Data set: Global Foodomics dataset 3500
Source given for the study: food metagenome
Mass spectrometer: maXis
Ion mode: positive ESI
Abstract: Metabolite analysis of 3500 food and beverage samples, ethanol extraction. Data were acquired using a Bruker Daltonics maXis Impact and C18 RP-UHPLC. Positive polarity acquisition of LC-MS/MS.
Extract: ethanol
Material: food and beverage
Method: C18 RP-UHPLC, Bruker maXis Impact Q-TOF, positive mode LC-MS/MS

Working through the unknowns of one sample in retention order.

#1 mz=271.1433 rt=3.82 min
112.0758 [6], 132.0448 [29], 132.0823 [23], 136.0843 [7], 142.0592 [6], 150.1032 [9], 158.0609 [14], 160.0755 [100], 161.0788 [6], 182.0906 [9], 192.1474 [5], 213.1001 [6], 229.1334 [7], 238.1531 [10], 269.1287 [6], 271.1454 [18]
Tentative formulas, best first: C16H19N2O2+ 0.57. If right, neutral C16H18N2O2, [M+H]+. Assuming C16H19N2O2+: peaks explained: 229.1334 C14H17N2O+, 160.0755 C10H10NO+, 158.0609 C10H8NO+, 132.0448 C8H6NO+, 112.0758 C6H10NO+.

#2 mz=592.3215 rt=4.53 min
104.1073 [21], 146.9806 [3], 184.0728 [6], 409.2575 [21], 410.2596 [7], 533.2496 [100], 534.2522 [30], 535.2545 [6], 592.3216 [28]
A weak lead: LPC 18:1;O3, C26H52NO10P, [M+Na]+. Another ion of the same compound would help confirm this.
Peak formulas, by exact mass: 104.1073: C5H14NO+ | 533.2496: C23H43NaO10P+ | 592.3216: C26H52NNaO10P+ (precursor)

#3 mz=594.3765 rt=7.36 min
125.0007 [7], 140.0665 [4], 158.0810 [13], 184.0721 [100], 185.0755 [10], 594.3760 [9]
A weak lead: PC 21:1;O, C29H56NO9P, [M+H]+.
Peak formulas, by exact mass: 125.0007: C2H6O4P+ | 158.0810: C7H12NO3+ | 184.0721: C9H12O4+• | 594.3760: C29H57NO9P+ (precursor)

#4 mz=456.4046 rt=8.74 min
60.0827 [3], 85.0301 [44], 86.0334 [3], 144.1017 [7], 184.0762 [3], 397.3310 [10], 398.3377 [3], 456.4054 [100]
The ion is C27H54NO4+. A better scan would help confirm this.

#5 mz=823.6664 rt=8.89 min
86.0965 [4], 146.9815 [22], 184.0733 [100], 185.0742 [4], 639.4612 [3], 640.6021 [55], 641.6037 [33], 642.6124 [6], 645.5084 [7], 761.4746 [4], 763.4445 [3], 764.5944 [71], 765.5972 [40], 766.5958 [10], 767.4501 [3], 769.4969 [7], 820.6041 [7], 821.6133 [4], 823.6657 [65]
Ion formula probably C46H93N2NaO6P+.
Peak formulas, by exact mass: 146.9815: C2H5NaO4P+ | 764.5944: C43H84NNaO6P+ | 823.6657: C46H93N2NaO6P+ (precursor)

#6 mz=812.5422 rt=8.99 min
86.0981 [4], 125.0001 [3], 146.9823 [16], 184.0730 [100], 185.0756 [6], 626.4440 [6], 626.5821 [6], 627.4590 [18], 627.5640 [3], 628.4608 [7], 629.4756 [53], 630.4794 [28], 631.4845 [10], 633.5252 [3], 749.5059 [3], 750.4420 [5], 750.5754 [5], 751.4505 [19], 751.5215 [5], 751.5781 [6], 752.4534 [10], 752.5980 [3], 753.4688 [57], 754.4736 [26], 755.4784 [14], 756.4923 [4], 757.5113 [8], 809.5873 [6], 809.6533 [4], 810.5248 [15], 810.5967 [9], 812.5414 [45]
Ion formula probably C42H80NNaO10P+. Class: Glycerophospholipids.
Peak formulas, by exact mass: 146.9823: C2H5NaO4P+ | 626.5821: C40H77NNaO2+ | 753.4688: C39H71NaO10P+ | 812.5414: C42H80NNaO10P+ (precursor)

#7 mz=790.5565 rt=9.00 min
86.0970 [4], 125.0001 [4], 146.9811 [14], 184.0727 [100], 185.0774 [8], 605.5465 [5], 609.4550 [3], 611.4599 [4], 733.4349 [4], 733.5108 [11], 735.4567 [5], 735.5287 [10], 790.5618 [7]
Likely the lipid PC 34:2;O2 (C42H80NO10P, [M+H]+).
Peak formulas, by exact mass: 86.0970: C5H12N+ | 184.0727: C5H15NO4P+ | 611.4599: C39H64O3P+ | 790.5618: C42H81NO10P+ (precursor)

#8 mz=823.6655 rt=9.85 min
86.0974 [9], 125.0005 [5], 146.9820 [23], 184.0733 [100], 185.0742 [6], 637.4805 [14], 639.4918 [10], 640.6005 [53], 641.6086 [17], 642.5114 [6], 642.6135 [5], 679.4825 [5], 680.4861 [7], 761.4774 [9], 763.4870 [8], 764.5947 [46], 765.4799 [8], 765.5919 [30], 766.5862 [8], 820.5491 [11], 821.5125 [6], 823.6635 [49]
Ion formula probably C46H93N2NaO6P+.
Peak formulas, by exact mass: 86.0974: C5H12N+ | 146.9820: C2H5NaO4P+ | 764.5947: C43H84NNaO6P+ | 765.5919: C42H83N2NaO6P+ | 823.6635: C46H93N2NaO6P+ (precursor)

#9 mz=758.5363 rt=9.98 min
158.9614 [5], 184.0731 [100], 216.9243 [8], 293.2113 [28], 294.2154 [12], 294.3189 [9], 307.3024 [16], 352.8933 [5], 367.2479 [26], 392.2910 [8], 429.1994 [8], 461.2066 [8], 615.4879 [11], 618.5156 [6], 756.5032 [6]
Ion formula probably C41H77NO9P+.
Peak formulas, by exact mass: 184.0731: C5H15NO4P+ | 293.2113: C18H29O3+ | 367.2479: C21H35O5+ | 392.2910: C20H43NO4P+ | 615.4879: C39H68O3P+

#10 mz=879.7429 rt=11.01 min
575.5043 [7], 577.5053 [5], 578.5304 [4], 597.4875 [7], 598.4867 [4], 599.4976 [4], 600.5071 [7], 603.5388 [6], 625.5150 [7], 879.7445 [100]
Ion formula probably C57H99O6+.
